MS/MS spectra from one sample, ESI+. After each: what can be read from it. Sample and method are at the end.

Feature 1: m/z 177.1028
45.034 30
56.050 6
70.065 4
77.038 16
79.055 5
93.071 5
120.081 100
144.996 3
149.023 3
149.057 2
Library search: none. No formula scored well. Low-mass fragments fit 77.038 C6H5+, 56.050 C3H6N+.

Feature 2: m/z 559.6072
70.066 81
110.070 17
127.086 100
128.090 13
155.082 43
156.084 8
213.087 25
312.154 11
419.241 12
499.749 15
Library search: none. No formula scored well. Low-mass fragments fit 155.082 C7H11N2O2+, 127.086 C6H11N2O+, 70.066 C4H8N+. Commonly read as 70.066 (proline immonium), though other structures fit.

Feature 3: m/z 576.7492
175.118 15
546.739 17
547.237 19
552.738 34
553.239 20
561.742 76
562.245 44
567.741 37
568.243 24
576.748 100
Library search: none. No formula scored well. Losses from the precursor: CH2O to 546.739.

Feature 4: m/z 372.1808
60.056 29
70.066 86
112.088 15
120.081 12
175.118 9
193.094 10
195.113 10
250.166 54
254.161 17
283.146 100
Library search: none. No formula scored well. Low-mass fragments fit 120.081 C8H10N+, 70.066 C4H8N+. Commonly read as 70.066 (proline immonium), though other structures fit.

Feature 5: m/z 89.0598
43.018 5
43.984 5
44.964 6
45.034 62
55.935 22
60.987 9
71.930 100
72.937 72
Tentative composition C4H9O2+. Much of the strong signal is not assigned to this ion.

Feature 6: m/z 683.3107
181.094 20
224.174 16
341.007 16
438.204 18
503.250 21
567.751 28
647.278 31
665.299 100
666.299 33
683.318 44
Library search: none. No formula scored well. Losses from the precursor: H2O to 665.299.

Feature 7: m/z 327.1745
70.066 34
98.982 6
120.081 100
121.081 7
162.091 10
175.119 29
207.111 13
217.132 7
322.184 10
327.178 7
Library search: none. No formula scored well. Low-mass fragments fit 120.081 C8H10N+, 70.066 C4H8N+. Commonly read as 120.081 (phenylalanine immonium), 70.066 (proline immonium), though other structures fit.

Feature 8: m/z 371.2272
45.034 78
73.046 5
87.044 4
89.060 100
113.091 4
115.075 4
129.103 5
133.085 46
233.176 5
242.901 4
Tentative composition C16H35O9+. Confidence 0.59.
Assigned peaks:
- 45.034 C2H5O+
- 89.060 C4H9O2+
- 115.075 C6H11O2+
- 133.085 C6H13O3+

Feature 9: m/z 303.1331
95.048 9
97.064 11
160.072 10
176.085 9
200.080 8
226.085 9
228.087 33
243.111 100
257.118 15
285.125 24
Ion C16H19N2O4+, likely [M+H]+ of C16H18N2O4; structure open.

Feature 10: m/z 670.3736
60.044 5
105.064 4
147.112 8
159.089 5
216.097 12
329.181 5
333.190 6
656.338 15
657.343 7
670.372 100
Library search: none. No formula scored well. Low-mass fragments fit 147.112 C6H15N2O2+, 60.044 C2H6NO+.

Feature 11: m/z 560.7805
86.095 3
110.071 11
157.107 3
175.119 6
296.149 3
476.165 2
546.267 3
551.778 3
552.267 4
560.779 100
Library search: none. No formula scored well. Low-mass fragments fit 110.071 C5H8N3+. Commonly read as 110.071 (histidine immonium), though other structures fit.

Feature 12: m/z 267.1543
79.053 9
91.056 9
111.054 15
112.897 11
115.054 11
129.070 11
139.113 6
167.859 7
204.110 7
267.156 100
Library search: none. No formula scored well.

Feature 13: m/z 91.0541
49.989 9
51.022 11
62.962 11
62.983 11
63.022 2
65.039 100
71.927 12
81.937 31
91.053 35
Tentative composition C7H7+. Possibly formed in the source. Confidence 0.76.
Assigned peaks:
- 51.022 C4H3+ loss of C3H4
- 65.039 C5H5+ loss of C2H2
- 91.053 precursor

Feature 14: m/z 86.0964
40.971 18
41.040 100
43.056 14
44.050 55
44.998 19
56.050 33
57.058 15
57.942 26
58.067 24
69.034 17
Tentative composition C5H12N+. This spectrum alone may not be enough to confirm it.

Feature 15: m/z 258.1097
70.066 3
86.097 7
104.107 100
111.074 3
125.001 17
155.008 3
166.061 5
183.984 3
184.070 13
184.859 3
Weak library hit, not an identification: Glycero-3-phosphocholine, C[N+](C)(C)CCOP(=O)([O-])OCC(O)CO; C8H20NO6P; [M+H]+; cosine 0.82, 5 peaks. Ranked ion formulas (unconfirmed): C8H21NO6P+, score 0.15. Low-mass fragments fit 104.107 C5H14NO+, 86.097 C5H12N+. Commonly read as 104.107 (choline), though other structures fit.

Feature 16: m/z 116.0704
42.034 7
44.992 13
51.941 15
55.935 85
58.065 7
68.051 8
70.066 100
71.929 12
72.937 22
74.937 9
[M+H]+ of C5H9NO2, probably Proline, O=C(O)C1CCCN1. Much of the strong signal is not assigned to this ion.

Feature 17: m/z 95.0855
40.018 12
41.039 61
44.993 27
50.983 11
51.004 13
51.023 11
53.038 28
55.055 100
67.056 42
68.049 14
Tentative composition C7H11+. This spectrum alone may not be enough to confirm it. Confidence 0.84.
Assigned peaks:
- 41.039 C3H5+ loss of C4H6
- 51.023 C4H3+ loss of C3H8
- 53.038 C4H5+ loss of C3H6
- 55.055 C4H7+ loss of C3H4

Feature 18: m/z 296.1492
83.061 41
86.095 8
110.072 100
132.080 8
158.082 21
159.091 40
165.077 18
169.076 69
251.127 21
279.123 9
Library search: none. No formula scored well. Losses from the precursor: CH3NO to 251.127. Low-mass fragments fit 159.091 C10H11N2+, 132.080 C9H10N+, 83.061 C4H7N2+. Commonly read as 159.091 (tryptophan immonium), though other structures fit.

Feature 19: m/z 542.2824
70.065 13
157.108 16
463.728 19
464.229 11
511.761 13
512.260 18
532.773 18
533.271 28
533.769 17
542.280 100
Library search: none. No formula scored well. Low-mass fragments fit 157.108 C6H13N4O+, 70.065 C4H8N+. Commonly read as 70.065 (proline immonium), though other structures fit.

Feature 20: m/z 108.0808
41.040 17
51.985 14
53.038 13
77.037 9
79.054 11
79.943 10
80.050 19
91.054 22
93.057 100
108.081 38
Ion C7H10N+, likely [M+H]+ of C7H9N; structure open. This scan alone may not settle the call. Confidence 0.91.
Structure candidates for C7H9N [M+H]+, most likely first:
- 0.47 4-Methylaniline, Cc1ccc(N)cc1
- 0.06 N-Methylaniline, CNc1ccccc1
- 0.05 2,4-Lutidine, Cc1ccnc(C)c1
- 0.42 other
Assigned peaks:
- 53.038 C4H5+ loss of C3H5N
- 79.054 C6H7+ loss of CH3N
- 80.050 C5H6N+ loss of C2H4
- 91.054 C7H7+ loss of NH3
- 93.057 C6H7N+•
- 108.081 precursor

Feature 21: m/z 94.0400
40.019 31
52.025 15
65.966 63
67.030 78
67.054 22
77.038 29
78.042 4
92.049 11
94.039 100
Tentative composition C4H4N3+. This spectrum alone may not be enough to confirm it.

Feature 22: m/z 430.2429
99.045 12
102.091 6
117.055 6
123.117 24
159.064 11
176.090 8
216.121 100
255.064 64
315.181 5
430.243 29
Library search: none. No formula scored well. Low-mass fragments fit 123.117 C9H15+, 117.055 C5H9O3+, 102.091 C5H12NO+.

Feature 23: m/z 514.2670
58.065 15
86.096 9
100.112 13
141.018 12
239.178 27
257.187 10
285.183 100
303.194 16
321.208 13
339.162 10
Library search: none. No formula scored well. Low-mass fragments fit 100.112 C6H14N+, 58.065 C3H8N+.

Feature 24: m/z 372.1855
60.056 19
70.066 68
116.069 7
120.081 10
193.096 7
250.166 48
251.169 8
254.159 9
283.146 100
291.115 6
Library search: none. No formula scored well. Low-mass fragments fit 120.081 C8H10N+, 70.066 C4H8N+. Commonly read as 70.066 (proline immonium), though other structures fit.

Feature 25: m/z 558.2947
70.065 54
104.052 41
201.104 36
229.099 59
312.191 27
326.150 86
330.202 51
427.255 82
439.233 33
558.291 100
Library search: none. No formula scored well. Low-mass fragments fit 70.065 C4H8N+. Commonly read as 70.065 (proline immonium), though other structures fit.

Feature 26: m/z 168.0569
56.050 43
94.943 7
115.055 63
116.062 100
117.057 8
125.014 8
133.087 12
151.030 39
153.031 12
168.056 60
Tentative composition C9H11ClN+. This spectrum alone may not be enough to confirm it. Confidence 0.77.
Assigned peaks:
- 56.050 C3H6N+
- 116.062 C9H8+•
- 125.014 C7H6Cl+ loss of C2H5N
- 151.030 C9H8Cl+ loss of NH3
- 168.056 precursor

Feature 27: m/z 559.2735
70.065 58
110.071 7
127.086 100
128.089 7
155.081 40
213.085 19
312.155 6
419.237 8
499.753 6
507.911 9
Tentative composition C23H39N6O10+. Confidence 0.51.
Assigned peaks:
- 70.065 C4H8N+
- 110.071 C5H8N3+
- 127.086 C6H11N2O+
- 155.081 C7H11N2O2+
- 213.085 C7H11N5O3+•
- 312.155 C14H22N3O5+
- 419.237 C19H35N2O8+

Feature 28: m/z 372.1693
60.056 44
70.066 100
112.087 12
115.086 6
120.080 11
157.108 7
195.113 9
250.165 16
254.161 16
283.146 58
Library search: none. No formula scored well. Low-mass fragments fit 157.108 C6H13N4O+, 120.080 C8H10N+, 115.086 C5H11N2O+, 112.087 C5H10N3+.

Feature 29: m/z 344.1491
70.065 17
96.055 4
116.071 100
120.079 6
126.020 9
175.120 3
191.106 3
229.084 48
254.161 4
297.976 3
Ion C19H22NO5+, likely [M+H]+ of C19H21NO5; structure open. Confidence 0.81.
Assigned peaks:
- 70.065 C4H8N+
- 116.071 C5H10NO2+

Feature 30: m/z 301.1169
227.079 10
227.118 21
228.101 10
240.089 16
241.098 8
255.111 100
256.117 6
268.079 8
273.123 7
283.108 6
Ion C16H17N2O4+, likely [M+H]+ of C16H16N2O4; structure open.

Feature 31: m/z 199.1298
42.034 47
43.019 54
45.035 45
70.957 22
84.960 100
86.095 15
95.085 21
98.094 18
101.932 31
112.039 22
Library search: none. No formula scored well.

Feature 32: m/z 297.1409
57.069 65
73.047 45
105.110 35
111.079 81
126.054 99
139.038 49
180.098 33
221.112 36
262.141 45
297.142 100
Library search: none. No formula scored well. Low-mass fragments fit 57.069 C4H9+.

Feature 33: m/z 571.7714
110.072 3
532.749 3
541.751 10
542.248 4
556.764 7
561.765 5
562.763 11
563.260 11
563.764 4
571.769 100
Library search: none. No formula scored well.

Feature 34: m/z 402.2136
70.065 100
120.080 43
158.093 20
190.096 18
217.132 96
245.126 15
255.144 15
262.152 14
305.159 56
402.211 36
Tentative composition C20H28N5O4+. Confidence 0.59.
Assigned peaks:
- 70.065 C4H8N+
- 120.080 C8H10N+
- 190.096 C10H12N3O+
- 217.132 C11H15N5+•
- 245.126 C12H15N5O+•
- 255.144 C11H19N4O3+
- 305.159 C15H21N4O3+ loss of C5H7NO
- 402.211 precursor

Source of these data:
Organism: Homo sapiens
MS platform: 6545 Q-TOF LC/MS
Study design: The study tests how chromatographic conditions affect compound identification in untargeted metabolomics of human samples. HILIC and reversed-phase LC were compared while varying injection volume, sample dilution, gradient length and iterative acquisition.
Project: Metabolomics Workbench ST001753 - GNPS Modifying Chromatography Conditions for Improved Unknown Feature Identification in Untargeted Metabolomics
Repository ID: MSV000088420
